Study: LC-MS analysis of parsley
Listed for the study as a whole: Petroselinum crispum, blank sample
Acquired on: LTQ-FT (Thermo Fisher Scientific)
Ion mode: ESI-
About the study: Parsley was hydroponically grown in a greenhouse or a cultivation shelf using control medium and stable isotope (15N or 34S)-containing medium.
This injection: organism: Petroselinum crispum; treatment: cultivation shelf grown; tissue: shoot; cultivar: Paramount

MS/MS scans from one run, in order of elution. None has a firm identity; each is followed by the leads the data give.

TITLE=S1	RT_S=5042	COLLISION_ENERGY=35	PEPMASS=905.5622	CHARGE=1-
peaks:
<277.1487, 8>
<287.0101, 9>
<452.3610, 73> C23H50NO7-
<520.4926, 10>
<597.7089, 8>
<610.5361, 12>
<661.7180, 21>
<804.3561, 10>
<805.2383, 16>
<807.1904, 11>
<814.8416, 8>
<842.5717, 7>
<855.1364, 11>
<859.2744, 4>
<864.1577, 33>
<887.5306, 100>
Annotation: A weak lead: LPE 16:0, C21H44NO7P, [2M-H]-. This ion alone may not settle the call.

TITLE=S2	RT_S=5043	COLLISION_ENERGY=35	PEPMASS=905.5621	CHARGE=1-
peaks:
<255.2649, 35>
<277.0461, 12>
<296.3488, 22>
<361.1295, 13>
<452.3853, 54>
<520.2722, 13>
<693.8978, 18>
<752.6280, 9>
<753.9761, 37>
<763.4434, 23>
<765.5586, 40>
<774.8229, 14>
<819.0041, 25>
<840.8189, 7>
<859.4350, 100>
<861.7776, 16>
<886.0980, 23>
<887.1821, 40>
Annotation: Tentative composition C42H87N2O14P2-. This ion alone may not settle the call. Much of the strong signal is not assigned to this ion.

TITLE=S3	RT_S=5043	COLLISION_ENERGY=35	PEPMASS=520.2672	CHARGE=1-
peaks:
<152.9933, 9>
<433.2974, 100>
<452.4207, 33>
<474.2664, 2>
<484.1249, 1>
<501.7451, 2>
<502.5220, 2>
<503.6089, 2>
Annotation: Composition C24H43NO9P-; not identified further. This scan alone may not settle the call. Much of the strong signal is not assigned to this ion.

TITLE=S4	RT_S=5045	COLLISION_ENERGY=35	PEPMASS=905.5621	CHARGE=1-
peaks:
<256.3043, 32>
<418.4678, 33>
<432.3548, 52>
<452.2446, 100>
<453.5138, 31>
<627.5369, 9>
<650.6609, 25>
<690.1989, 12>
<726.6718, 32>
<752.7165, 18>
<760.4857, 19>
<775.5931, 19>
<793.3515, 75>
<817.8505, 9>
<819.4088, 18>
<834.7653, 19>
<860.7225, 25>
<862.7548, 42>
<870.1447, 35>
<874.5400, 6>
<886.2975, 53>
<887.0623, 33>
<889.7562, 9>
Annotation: Tentative composition C42H87N2O14P2-. This ion alone may not settle the call. Much of the strong signal is not assigned to this ion.

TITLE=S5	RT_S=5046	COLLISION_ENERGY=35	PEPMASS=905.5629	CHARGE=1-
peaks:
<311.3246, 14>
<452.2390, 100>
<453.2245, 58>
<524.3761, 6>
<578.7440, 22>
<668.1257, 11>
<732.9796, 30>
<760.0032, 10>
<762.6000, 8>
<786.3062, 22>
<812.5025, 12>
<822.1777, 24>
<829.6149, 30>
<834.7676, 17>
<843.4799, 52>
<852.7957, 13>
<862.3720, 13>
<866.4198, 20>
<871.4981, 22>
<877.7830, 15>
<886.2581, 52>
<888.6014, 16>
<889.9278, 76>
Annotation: Composition C42H87N2O14P2-; not identified further. This ion alone may not settle the call. Much of the strong signal is not assigned to this ion.

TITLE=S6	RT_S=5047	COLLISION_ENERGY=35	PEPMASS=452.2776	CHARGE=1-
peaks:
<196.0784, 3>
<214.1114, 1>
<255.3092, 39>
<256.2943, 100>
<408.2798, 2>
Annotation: Composition C21H43NO7P-; not identified further. This scan alone may not settle the call. Much of the strong signal is not assigned to this ion.

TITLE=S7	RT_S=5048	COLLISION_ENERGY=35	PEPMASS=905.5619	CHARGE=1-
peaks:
<304.1573, 15>
<320.1787, 6>
<452.3494, 56> C23H51NO5P-
<453.2545, 100>
<462.3596, 6> C28H48NO4-
<520.3246, 7> C22H51NO10P-
<575.5971, 10>
<591.1368, 6>
<628.8726, 30>
<639.4456, 24> C31H63N2O11-
<650.0045, 3>
<668.5425, 11>
<778.4689, 3>
<788.7017, 6>
<838.2798, 3>
<840.6276, 4>
<846.5317, 8>
<862.7443, 5>
<866.4176, 6>
<886.0714, 35>
<888.5524, 11>
Annotation: A weak lead: LPE 16:0, C21H44NO7P, [2M-H]-. This ion alone may not settle the call.

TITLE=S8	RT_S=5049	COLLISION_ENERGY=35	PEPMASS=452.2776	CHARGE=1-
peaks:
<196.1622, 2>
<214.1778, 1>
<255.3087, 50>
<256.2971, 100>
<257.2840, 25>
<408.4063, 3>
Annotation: Composition C21H43NO7P-; not identified further. This scan alone may not settle the call.

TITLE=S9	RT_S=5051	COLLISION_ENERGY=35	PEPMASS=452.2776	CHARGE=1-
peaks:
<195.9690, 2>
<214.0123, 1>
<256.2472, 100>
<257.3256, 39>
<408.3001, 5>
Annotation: Composition C21H43NO7P-; not identified further. This scan alone may not settle the call.

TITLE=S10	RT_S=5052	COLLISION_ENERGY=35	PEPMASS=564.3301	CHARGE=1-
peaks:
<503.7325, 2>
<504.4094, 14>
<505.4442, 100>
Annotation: Composition C27H51NO9P-; not identified further. This scan alone may not settle the call. Much of the strong signal is not assigned to this ion.

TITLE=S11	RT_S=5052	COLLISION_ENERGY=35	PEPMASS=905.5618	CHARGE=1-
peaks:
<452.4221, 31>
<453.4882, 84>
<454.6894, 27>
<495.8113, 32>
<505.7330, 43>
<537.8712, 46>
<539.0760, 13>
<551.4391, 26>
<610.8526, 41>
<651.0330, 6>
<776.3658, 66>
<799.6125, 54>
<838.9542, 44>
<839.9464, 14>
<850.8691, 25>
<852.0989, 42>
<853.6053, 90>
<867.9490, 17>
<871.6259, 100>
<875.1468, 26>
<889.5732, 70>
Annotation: Tentative composition C42H87N2O14P2-. This ion alone may not settle the call. Much of the strong signal is not assigned to this ion.

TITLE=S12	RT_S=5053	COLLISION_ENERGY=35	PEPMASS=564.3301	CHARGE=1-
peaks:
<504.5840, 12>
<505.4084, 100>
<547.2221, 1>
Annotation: Composition C27H51NO9P-; not identified further. This scan alone may not settle the call. Much of the strong signal is not assigned to this ion.

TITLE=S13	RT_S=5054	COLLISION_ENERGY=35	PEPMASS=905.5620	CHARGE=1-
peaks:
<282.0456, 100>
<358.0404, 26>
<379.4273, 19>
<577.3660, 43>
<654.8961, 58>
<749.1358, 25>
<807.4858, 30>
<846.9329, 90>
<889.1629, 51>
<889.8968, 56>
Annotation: Tentative composition C42H87N2O14P2-. This ion alone may not settle the call. Much of the strong signal is not assigned to this ion.

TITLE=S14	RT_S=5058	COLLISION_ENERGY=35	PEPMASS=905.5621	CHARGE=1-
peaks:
<341.3105, 61>
<451.1974, 26>
<452.4246, 19> C32H54N-
<453.6945, 44>
<454.3824, 100>
<515.1169, 24>
<579.7639, 14>
<597.4183, 34> C29H63N2O6P2-
<638.1508, 20>
<691.2652, 11>
<729.5361, 47>
<761.8398, 18>
<768.3713, 19>
<861.5152, 48>
<865.5722, 19>
<870.7261, 8>
<871.7008, 72>
<887.0055, 45>
<889.6526, 34>
Annotation: A weak lead: LPE 16:0, C21H44NO7P, [2M-H]-. This ion alone may not settle the call.

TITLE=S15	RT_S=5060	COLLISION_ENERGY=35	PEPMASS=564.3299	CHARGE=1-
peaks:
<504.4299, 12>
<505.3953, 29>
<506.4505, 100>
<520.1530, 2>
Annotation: Composition C27H51NO9P-; not identified further. This scan alone may not settle the call. Much of the strong signal is not assigned to this ion.

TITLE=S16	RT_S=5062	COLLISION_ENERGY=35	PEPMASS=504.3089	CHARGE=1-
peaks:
<224.1008, 3>
<242.0432, 2>
<279.2335, 100> C18H31O2-
Annotation: Tentative composition C25H47NO7P-. This ion alone may not settle the call.

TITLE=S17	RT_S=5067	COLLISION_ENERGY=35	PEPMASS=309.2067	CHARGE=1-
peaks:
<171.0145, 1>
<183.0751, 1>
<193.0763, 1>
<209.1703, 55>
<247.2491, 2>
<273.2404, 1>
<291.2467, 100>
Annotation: Tentative composition C18H29O4-. This scan alone may not settle the call. Much of the strong signal is not assigned to this ion.

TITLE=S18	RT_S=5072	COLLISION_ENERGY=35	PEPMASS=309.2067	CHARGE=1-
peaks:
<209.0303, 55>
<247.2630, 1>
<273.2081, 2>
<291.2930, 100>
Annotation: Tentative composition C18H29O4-. This scan alone may not settle the call. Much of the strong signal is not assigned to this ion.

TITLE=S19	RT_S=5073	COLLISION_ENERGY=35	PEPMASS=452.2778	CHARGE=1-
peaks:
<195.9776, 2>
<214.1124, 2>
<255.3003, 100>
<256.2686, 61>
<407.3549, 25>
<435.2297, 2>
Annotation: Tentative composition C21H43NO7P-. This scan alone may not settle the call.
